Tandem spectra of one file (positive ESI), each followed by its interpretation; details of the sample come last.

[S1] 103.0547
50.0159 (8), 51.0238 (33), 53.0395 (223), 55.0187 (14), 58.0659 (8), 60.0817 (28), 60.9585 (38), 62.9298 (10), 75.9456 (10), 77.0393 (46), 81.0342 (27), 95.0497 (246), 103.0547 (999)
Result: Best ion formula, uncertain: C8H7+. This spectrum alone may not be enough to confirm it. Energy setting: 27.5.

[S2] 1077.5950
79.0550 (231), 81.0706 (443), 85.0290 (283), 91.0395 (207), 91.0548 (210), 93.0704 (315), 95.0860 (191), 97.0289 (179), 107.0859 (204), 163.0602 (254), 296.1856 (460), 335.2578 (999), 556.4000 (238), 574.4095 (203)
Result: By mass alone: 107.0859 C8H11+, 97.0289 C5H5O2+, 95.0860 C7H11+, 93.0704 C7H9+, 91.0548 C7H7+, 91.0395 C3H7O3+, 85.0290 C4H5O2+, 81.0706 C6H9+. Possible markers: 91.0548 (benzyl or tropylium). No confident formula. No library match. Energy setting: 27.5.

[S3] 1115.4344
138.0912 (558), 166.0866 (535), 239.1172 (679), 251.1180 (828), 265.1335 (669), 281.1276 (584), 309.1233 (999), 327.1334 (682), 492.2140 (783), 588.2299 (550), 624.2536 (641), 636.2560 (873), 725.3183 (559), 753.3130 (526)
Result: By mass alone: 138.0912 C8H12NO+. No confident formula. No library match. Energy setting: 27.5.
